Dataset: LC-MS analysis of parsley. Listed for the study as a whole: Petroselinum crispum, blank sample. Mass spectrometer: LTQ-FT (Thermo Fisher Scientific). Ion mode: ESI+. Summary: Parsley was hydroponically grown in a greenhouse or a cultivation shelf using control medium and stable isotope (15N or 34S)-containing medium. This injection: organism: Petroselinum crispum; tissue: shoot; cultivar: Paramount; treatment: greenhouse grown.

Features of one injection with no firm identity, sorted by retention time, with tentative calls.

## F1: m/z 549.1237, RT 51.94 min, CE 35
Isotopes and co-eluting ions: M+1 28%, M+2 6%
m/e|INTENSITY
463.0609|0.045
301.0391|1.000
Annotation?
Tentative composition C25H25O14+. A better scan would help confirm this. Confidence 0.74.
Peak formulas, by exact mass: 301.0391: C8H13O12+
Structure candidates, most likely first: Peonidin 3-(6''-malonyl-glucoside), COc1cc(-c2[o+]c3cc(O)cc(O)c3cc2OC2OC(COC(=O)CC(=O)O)C(O)C(O)C2O)ccc1O as [M]+ 0.11; Chrysoeriol 7-O-(6''-malonyl-glucoside), COc1cc(-c2cc(=O)c3c(O)cc(OC4OC(COC(=O)CC(=O)O)C(O)C(O)C4O)cc3o2)ccc1O as [M+H]+ 0.04; COc1c(OC2OC(COC(=O)CC(=O)O)C(O)C(O)C2O)cc2oc(-c3ccc(O)cc3)cc(=O)c2c1O as [M+H]+ 0.03; COc1c(OC2OC(COC(=O)CC(=O)O)C(O)C(O)C2O)cc2occ(-c3ccc(O)cc3)c(=O)c2c1O as [M+H]+ 0.03; Luteolin 4'-methyl ether 7-(6''-malonylglucoside), COc1ccc(-c2cc(=O)c3c(O)cc(OC4OC(COC(=O)CC(=O)O)C(O)C(O)C4O)cc3o2)cc1O as [M+H]+ 0.03; none of these 0.76

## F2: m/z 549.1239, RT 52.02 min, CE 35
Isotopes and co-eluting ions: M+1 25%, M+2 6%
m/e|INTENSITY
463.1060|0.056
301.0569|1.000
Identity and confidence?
Tentative composition C25H25O14+. A better scan would help confirm this.

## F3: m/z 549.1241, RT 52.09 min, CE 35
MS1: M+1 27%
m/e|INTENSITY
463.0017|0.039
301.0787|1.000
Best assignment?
Tentative composition C25H25O14+. A better scan would help confirm this.

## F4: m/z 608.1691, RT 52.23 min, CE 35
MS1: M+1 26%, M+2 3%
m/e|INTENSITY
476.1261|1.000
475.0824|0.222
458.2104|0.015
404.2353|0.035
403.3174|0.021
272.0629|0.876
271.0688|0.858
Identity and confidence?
Tentative composition C28H31O15+. The selected precursor is its M+1 isotope peak.

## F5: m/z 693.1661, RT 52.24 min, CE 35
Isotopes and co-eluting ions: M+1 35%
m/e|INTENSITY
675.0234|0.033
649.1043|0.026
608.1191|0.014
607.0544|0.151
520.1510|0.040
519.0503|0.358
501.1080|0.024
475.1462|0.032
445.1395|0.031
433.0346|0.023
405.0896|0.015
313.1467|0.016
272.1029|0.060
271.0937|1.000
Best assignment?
Tentative formulas, best first: C39H28F3N2O5S+ (score 0.36, explains 95%).

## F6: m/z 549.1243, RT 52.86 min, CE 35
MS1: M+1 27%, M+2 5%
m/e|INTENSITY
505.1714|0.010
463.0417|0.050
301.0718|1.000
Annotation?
Tentatively Chrysoeriol 7-O-(6''-malonyl-glucoside), COc1cc(-c2cc(=O)c3c(O)cc(OC4OC(COC(=O)CC(=O)O)C(O)C(O)C4O)cc3o2)ccc1O or a related isomer (C25H24O14, [M+H]+). Confidence 0.62.
Peak formulas, by exact mass: 301.0718: C16H13O6+
Structure candidates, most likely first: Chrysoeriol 7-O-(6''-malonyl-glucoside), COc1cc(-c2cc(=O)c3c(O)cc(OC4OC(COC(=O)CC(=O)O)C(O)C(O)C4O)cc3o2)ccc1O as [M+H]+ 0.18; Peonidin 3-(6''-malonyl-glucoside), COc1cc(-c2[o+]c3cc(O)cc(O)c3cc2OC2OC(COC(=O)CC(=O)O)C(O)C(O)C2O)ccc1O as [M]+ 0.11; Luteolin 4'-methyl ether 7-(6''-malonylglucoside), COc1ccc(-c2cc(=O)c3c(O)cc(OC4OC(COC(=O)CC(=O)O)C(O)C(O)C4O)cc3o2)cc1O as [M+H]+ 0.04; COc1c(OC2OC(COC(=O)CC(=O)O)C(O)C(O)C2O)cc2oc(-c3ccc(O)cc3)cc(=O)c2c1O as [M+H]+ 0.04; none of these 0.63

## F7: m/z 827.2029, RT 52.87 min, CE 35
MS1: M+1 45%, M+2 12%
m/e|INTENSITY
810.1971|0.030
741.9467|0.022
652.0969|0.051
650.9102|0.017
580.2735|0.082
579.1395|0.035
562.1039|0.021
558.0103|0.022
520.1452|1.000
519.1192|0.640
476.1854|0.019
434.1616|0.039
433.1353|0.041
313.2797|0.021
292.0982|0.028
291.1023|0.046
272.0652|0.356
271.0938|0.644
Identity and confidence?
Tentative composition C39H39O20+.

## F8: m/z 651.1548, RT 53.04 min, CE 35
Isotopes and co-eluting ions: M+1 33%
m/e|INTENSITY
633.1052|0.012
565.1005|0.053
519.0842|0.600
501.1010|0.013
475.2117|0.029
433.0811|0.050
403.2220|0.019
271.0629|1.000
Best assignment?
Tentative formulas, best first: C21H37N2O17P2+ (score 0.11, explains 96%).
